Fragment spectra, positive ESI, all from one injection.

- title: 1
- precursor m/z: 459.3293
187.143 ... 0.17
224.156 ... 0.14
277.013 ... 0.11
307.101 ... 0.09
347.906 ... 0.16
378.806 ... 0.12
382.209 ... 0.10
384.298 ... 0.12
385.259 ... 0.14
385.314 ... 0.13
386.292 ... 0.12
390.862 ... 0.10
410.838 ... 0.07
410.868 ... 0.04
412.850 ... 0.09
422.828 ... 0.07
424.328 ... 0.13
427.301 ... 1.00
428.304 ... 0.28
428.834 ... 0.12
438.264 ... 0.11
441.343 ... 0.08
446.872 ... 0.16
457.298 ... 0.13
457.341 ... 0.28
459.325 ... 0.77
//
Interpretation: Losses from the precursor: CH4O to 427.301, C2H5NO2 to 384.298. No formula scored well. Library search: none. Retention 7.5 min.

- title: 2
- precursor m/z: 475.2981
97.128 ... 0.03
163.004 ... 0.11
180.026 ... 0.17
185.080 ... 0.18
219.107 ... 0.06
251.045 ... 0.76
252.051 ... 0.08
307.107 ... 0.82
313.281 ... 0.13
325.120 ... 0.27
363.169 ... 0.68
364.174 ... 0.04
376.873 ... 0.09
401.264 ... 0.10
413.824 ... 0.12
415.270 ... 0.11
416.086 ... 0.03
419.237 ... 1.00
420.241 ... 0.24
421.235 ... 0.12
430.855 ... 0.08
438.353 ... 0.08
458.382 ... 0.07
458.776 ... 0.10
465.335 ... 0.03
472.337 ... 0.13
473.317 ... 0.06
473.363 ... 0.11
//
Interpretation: C28H44O4P+; most likely C28H43O4P as [M+H]+. No structure assigned. Confidence 0.80. Retention 7.5 min.
Peak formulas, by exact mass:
  419.237 C24H36O4P+ (C4H8 lost)
  363.169 C20H28O4P+
  307.107 C16H20O4P+
  251.045 C12H12O4P+

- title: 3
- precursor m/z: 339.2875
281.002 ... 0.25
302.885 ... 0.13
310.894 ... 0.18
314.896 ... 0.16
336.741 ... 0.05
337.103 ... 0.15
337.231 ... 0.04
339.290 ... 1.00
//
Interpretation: Ion formula probably C19H40NaO3+. This ion alone may not settle the call. Retention 7.6 min.

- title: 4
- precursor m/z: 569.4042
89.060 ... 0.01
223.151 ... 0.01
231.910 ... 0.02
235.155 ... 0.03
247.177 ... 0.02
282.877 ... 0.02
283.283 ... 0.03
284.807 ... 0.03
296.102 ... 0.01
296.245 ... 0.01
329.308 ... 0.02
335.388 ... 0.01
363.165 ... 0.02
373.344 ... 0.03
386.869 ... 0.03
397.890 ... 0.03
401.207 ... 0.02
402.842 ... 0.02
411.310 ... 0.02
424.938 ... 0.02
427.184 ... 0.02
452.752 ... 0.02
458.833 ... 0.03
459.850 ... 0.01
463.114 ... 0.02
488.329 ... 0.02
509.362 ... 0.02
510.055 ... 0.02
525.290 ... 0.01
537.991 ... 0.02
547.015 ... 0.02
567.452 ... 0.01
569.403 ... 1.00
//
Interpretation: Composition C30H58NaO8+; not identified further. This ion alone may not settle the call. Retention 7.7 min.

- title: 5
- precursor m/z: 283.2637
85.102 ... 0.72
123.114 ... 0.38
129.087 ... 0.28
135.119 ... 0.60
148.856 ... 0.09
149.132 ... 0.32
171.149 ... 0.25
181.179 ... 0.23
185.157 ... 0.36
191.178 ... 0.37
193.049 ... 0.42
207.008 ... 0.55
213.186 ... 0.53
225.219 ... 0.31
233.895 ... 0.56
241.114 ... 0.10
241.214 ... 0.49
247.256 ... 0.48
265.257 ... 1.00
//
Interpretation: C18H35O2+; most likely C18H34O2 as [M+H]+. No structure assigned. Much of the strong signal is not assigned to this ion. Retention 7.7 min.

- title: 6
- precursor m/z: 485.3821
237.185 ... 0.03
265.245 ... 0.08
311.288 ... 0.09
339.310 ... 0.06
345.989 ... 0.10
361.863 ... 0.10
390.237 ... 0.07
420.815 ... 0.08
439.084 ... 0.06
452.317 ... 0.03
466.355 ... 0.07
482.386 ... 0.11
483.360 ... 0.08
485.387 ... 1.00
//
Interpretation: Ion formula probably C26H54NaO6+. This ion alone may not settle the call. Retention 7.9 min.

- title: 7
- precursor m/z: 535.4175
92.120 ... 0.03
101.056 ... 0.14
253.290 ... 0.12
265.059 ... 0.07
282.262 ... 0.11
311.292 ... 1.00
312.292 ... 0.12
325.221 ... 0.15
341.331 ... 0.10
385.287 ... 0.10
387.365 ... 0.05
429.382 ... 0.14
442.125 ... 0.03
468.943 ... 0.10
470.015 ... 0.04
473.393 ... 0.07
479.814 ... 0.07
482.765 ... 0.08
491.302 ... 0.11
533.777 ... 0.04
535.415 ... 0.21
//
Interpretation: C29H59O8+; most likely C29H58O8 as [M+H]+. No structure assigned. This scan alone may not settle the call. Confidence 0.90. Retention 7.9 min.
Peak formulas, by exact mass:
  535.415 C29H59O8+ (precursor)
  387.365 C27H47O+
  325.221 C15H33O7+
  311.292 C20H39O2+
  253.290 C18H37+

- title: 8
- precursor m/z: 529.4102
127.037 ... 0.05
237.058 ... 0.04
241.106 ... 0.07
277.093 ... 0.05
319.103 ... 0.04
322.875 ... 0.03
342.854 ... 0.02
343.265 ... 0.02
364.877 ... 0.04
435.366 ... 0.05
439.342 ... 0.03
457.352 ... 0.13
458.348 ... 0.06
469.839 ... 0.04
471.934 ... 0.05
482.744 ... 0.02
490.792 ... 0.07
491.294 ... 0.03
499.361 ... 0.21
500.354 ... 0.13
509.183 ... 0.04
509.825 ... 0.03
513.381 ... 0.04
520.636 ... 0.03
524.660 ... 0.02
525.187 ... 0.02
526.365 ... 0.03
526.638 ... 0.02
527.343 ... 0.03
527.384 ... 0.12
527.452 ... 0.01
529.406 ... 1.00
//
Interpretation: Ion formula probably C28H58NaO7+. This ion alone may not settle the call. Retention 8.0 min.

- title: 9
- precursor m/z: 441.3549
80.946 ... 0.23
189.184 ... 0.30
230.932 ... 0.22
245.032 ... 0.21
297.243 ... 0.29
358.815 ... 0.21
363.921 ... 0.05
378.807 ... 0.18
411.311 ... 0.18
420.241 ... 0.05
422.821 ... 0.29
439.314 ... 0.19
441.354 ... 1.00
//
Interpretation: Ion formula probably C24H50NaO5+. This ion alone may not settle the call. Retention 8.1 min.

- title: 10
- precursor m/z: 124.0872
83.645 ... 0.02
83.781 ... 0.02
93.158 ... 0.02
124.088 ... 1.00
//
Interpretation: Composition C6H10N3+; not identified further. This scan alone may not settle the call. Retention 8.1 min.

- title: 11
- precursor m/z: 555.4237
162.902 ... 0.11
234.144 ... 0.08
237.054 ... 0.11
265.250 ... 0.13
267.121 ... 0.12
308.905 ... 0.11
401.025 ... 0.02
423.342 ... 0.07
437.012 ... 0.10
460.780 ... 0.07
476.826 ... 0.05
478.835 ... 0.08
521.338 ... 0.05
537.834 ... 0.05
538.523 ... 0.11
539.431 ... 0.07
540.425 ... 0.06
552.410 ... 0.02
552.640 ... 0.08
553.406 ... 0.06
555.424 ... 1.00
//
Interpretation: Ion formula probably C30H60NaO7+. This ion alone may not settle the call. Retention 8.1 min.

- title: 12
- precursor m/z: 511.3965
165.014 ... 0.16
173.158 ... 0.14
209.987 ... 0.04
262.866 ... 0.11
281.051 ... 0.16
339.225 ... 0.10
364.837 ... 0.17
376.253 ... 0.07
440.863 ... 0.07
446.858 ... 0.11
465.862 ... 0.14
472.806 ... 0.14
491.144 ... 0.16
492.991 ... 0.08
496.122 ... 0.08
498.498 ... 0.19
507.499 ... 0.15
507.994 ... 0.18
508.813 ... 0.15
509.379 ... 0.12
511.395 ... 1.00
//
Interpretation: Ion formula probably C28H56NaO6+. This ion alone may not settle the call. Much of the strong signal is not assigned to this ion. Retention 8.1 min.

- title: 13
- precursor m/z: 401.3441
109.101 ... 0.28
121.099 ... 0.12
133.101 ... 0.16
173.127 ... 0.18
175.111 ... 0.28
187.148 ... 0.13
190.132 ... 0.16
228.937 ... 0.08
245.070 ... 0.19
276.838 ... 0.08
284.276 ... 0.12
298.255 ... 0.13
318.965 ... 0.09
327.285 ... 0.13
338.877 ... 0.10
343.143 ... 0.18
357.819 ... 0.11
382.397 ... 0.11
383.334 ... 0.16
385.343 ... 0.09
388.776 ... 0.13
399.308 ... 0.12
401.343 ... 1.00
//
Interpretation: C27H45O2+; most likely C27H44O2 as [M+H]+. No structure assigned. Retention 8.1 min.

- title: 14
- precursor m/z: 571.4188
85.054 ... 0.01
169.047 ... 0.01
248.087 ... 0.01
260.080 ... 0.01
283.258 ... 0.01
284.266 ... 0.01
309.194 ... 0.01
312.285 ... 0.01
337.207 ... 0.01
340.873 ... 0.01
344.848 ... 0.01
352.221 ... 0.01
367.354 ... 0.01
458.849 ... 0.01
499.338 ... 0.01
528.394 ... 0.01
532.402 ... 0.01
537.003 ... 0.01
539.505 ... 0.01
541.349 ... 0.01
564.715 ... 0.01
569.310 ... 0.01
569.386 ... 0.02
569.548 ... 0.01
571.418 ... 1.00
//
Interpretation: Composition C30H60NaO8+; not identified further. This ion alone may not settle the call. Retention 8.2 min.

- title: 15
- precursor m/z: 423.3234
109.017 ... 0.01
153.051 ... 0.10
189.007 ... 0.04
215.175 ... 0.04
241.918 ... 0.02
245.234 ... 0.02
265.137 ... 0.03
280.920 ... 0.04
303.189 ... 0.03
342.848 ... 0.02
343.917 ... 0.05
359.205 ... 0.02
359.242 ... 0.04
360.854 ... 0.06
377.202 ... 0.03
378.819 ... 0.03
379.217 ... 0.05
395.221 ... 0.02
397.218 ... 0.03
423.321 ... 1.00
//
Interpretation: Ion formula probably C27H44NaO2+. This ion alone may not settle the call. Retention 8.2 min.

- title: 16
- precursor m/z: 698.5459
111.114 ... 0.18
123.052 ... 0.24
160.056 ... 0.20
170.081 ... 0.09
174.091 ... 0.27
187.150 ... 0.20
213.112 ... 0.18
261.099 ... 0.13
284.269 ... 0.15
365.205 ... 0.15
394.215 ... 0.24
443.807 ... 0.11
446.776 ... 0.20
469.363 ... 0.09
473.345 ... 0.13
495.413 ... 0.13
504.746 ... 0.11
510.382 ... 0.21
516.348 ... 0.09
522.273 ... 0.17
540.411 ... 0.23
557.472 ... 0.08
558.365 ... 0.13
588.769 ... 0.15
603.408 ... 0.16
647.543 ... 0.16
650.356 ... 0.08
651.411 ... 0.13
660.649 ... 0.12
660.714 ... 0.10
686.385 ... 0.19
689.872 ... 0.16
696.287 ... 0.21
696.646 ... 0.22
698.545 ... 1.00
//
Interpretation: Ion formula probably C36H76NO11+. This scan alone may not settle the call. Retention 8.2 min.

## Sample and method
Organism or sample type: Homo sapiens
Mass spectrometer: maXis
Study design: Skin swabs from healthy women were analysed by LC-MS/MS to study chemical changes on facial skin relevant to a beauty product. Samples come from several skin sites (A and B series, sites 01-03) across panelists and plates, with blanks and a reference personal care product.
Material: facial skin swab
Clinical group: healthy
Extract: ethanol-water 1:1
Method: C18 reverse phase, ESI positive, maXis
Study: Shiseido skin samples
